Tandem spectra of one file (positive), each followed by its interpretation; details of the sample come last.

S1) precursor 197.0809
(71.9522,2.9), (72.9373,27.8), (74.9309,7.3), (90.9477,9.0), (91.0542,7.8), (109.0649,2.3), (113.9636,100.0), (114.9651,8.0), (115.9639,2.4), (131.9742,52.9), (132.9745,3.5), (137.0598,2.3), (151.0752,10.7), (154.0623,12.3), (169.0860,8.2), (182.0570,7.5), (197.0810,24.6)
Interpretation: Ion C10H13O4+, likely [M+H]+ of C10H12O4; structure open. Much of the strong signal is not assigned to this ion. Retention time: 4.0 min.

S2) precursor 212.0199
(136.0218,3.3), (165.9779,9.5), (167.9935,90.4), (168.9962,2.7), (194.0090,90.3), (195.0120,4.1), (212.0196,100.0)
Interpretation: [M+H]+ of C9H9NOS2, probably 2-(1,3-benzothiazol-2-ylsulfanyl)ethanol, OCCSc1nc2ccccc2s1. Likely class: Benzothiazoles. Estimated probability 0.79. Retention time: 4.1 min.
Ranked candidates for C9H9NOS2 [M+H]+: 2-(1,3-benzothiazol-2-ylsulfanyl)ethanol, OCCSc1nc2ccccc2s1 0.79; other 0.21
Peak formulas, by exact mass: m/z 212.0196 C9H10NOS2+ precursor; m/z 194.0090 C9H8NS2+ loss of H2O; m/z 167.9935 C7H6NS2+ loss of C2H4O; m/z 165.9779 C7H4NS2+ loss of C2H6O

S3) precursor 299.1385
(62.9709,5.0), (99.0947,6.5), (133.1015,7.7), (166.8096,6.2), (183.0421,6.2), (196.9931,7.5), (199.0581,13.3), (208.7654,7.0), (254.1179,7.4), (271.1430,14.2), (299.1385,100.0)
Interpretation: Best ion formula, uncertain: C17H19N2O3+. This scan alone may not settle the call. Retention time: 4.1 min.

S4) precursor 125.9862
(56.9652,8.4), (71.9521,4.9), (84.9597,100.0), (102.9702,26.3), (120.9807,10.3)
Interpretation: Probably not a sample metabolite as such: calcium adduct ion, CaC3H4NO2+. Estimated probability 0.65. Retention time: 4.1 min.

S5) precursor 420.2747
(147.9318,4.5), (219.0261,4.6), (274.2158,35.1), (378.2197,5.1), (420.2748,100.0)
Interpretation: Best ion formula, uncertain: C24H38NO5+. Estimated probability 0.88. Retention time: 4.1 min.
Peak formulas, by exact mass: m/z 420.2748 C24H38NO5+ precursor; m/z 274.2158 C18H28NO+

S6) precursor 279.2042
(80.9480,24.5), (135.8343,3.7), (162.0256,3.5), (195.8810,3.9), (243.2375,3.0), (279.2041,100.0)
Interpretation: Best ion formula, uncertain: C14H28N2NaO2+. This ion alone may not settle the call. Retention time: 4.1 min.

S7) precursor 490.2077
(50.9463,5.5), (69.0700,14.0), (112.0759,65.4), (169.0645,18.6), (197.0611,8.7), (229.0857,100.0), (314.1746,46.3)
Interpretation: Ion C25H32NO9+, likely [M+H]+ of C25H31NO9; structure open. This scan alone may not settle the call. Estimated probability 0.82. Retention time: 4.1 min.
Ranked candidates for C25H31NO9 [M+H]+: COc1cc(C=CC=CC=CC(=O)N2CCCCC2)ccc1OC1OC(C(=O)O)C(O)C(O)C1O (in silico) 0.12; other 0.88
Peak formulas, by exact mass: m/z 314.1746 C19H24NO3+; m/z 229.0857 C14H13O3+; m/z 169.0645 C12H9O+; m/z 112.0759 C6H10NO+; m/z 69.0700 C5H9+

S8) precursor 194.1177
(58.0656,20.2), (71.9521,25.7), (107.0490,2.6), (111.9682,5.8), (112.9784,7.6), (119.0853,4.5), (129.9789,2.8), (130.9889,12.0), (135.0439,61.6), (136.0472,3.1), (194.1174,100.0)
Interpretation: Ion C11H16NO2+, likely [M]+ of C11H16NO2; structure open. Estimated probability 0.81. Retention time: 4.1 min.
Ranked candidates for C11H16NO2 [M]+: (4-carboxyphenyl)methyl-trimethylazanium, C[N+](C)(C)Cc1ccc(C(=O)O)cc1 0.48; (3-carboxyphenyl)methyl-trimethylazanium, C[N+](C)(C)Cc1cccc(C(=O)O)c1 0.03; other 0.49
Peak formulas, by exact mass: m/z 194.1174 C11H16NO2+ precursor; m/z 135.0439 C8H7O2+ loss of C3H9N; m/z 119.0853 C9H11+ loss of C2H5NO2; m/z 107.0490 C7H7O+ loss of C4H9NO; m/z 58.0656 C3H8N+

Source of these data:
Organism or sample type: Homo sapiens
Acquired on: Q Exactive
Study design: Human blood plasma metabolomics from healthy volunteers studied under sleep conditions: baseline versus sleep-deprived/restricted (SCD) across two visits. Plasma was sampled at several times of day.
Sampling clock time: 8:05
Method: C18 positive mode Q Exactive
Time: Visit2
Clinical group: healthy baseline
Extract: methanol-water (4:1)
Material: blood plasma
Project: ONR Primary - Human-Plasma
Keywords: GNPS, metabolomics, sleep, humans
Accession: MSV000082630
